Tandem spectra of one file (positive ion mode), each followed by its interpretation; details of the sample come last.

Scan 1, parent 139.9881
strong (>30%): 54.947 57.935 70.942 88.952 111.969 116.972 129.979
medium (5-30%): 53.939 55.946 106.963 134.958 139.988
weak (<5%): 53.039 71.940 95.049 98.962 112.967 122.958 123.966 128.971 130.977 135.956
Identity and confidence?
Likely inorganic or metal-containing ion. Estimated probability 0.80. The spectrum may be mixed. It comes off at 164 s. CE 57.

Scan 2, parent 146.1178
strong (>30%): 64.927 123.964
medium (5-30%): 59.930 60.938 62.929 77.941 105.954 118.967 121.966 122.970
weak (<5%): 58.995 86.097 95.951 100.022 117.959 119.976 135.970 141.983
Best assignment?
Best ion formula, uncertain: C7H16NO2+. Much of the strong signal is not assigned to this ion. The spectrum may be mixed. It comes off at 169 s. CE 57.

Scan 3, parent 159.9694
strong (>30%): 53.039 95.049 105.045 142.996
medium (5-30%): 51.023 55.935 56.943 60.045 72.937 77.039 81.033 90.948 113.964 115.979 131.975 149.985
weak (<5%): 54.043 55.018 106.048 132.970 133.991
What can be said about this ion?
Mass differences fit CO to 131.975. It comes off at 171 s. CE 57.

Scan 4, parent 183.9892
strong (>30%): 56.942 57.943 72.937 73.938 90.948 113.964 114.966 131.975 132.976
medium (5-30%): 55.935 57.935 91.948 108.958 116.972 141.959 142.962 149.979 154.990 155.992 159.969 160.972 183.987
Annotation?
Likely inorganic or metal-containing ion. Estimated probability 0.80. It comes off at 172 s. CE 57.

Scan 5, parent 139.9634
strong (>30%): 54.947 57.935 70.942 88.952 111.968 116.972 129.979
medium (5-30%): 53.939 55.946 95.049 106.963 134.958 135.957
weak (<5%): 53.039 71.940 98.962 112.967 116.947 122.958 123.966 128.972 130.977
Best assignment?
Likely inorganic or metal-containing ion. Estimated probability 0.80. It comes off at 173 s. CE 57.

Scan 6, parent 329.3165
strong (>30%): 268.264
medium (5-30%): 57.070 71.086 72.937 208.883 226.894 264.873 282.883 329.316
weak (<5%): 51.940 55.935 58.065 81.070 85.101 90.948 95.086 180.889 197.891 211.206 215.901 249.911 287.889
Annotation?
Likely N,N-dimethyl-3-(tetradecanoylamino)propan-1-amine oxide, CCCCCCCCCCCCCC(=O)NCCC[N+](C)(C)[O-] or a close isomer (C19H40N2O2, [M+H]+). Estimated probability 0.76. The spectrum may be mixed. It comes off at 173 s. CE 57.
Structure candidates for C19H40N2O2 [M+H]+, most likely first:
  N,N-dimethyl-3-(tetradecanoylamino)propan-1-amine oxide, CCCCCCCCCCCCCC(=O)NCCC[N+](C)(C)[O-], p=76%
  not listed, p=24%
Peak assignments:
  57.070 C4H9+
  58.065 C3H8N+
  71.086 C5H11+
  85.101 C6H13+
  268.264 C17H34NO+
  329.316 C19H41N2O2+ precursor

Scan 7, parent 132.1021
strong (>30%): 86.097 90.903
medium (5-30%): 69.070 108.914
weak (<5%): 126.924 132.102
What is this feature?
Tentatively Leucine, CC(C)CC(N)C(=O)O or a related isomer (C6H13NO2, [M+H]+). Estimated probability 0.55. It comes off at 174 s. CE 57.
Structure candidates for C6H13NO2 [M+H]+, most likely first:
  Leucine, CC(C)CC(N)C(=O)O, p=55%
  Isoleucine, CCC(C)C(N)C(=O)O, p=10%
  not listed, p=35%
Peak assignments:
  69.070 C5H9+
  86.097 C5H12N+
  132.102 C6H14NO2+ precursor

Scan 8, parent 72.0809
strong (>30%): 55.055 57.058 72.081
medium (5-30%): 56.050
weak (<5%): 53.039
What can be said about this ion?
Likely formula C4H9N ([M+H]+, ion C4H10N+). Estimated probability 0.92. It comes off at 175 s. CE 57.
Structure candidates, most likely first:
  Pyrrolidine, C1CCNC1 as [M+H]+, p=42%
  1-amino-2-methylpropan-2-ol, CC(C)(O)CN as [M+H-H2O]+, p=5%
  not listed, p=53%
Peak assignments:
  55.055 C4H7+
  56.050 C3H6N+
  72.081 C4H10N+ precursor

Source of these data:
Study organism: Eggerthella lenta
Acquired on: Thermo Q Exactive HF hybrid Orbitrap
This injection: time point: TP3; material: Bacterial culture supernatant; arg group: HR; strain: 2243; time: 44
Data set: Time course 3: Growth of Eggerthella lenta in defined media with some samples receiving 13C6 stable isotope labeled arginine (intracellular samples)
